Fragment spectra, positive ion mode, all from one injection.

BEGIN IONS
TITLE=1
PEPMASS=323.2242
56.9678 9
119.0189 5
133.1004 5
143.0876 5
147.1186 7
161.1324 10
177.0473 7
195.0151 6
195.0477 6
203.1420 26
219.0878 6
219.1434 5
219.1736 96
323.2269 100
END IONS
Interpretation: Low-mass fragments fit 161.1324 C12H17+, 133.1004 C10H13+. No formula scored well. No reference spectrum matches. tR 193 s.

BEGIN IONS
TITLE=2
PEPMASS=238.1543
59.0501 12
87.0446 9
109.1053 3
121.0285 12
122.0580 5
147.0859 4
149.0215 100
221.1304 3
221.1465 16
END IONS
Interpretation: Low-mass fragments fit 87.0446 C4H7O2+, 59.0501 C3H7O+. No formula scored well. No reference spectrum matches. tR 206 s.

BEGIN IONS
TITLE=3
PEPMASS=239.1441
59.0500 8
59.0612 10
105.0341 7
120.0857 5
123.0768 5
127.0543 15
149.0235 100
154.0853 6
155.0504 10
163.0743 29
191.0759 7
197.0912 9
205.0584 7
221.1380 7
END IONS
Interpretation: Low-mass fragments fit 127.0543 C10H7+, 59.0612 C2H7N2+, 59.0500 C3H7O+. No formula scored well. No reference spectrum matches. tR 206 s.

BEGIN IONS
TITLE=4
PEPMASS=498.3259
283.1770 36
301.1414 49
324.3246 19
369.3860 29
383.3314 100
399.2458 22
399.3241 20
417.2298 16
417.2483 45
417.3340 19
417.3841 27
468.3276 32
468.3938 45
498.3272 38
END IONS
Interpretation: Tentative composition C27H48NO5S+. tR 209 s.

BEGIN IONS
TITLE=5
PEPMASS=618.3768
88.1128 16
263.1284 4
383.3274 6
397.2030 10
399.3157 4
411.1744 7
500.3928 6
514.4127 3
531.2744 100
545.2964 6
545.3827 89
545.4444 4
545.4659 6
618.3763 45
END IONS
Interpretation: Low-mass fragments fit 88.1128 C5H14N+. Ranked ion formulas (unconfirmed): C31H57NO9P+, score 0.16. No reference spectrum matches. tR 211 s.

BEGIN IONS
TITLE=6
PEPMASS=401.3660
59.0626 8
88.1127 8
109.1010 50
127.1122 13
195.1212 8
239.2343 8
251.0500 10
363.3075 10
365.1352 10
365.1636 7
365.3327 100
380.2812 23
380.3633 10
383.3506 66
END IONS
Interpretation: Low-mass fragments fit 127.1122 C8H15O+, 109.1010 C8H13+, 88.1127 C5H14N+. No formula scored well. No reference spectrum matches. tR 217 s.

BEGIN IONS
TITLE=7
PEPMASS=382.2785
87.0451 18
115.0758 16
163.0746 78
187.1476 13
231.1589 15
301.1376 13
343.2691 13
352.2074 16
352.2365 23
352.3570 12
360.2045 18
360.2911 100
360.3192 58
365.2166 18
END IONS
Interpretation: Low-mass fragments fit 115.0758 C6H11O2+. No formula scored well. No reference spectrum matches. tR 227 s.

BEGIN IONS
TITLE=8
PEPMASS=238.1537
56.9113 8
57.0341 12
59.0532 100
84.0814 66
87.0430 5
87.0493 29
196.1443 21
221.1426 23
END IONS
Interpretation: Low-mass fragments fit 84.0814 C5H10N+, 57.0341 C3H5O+. No formula scored well. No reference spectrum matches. tR 232 s.

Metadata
Source: Mus musculus
Sex: female
Genotype: ABCA1/ABCG1 double knockout, macrophage specific (LysM Cre)
Method: QTOF positive mode
Time: 1 year old
Material: retinal tissue
Dataset: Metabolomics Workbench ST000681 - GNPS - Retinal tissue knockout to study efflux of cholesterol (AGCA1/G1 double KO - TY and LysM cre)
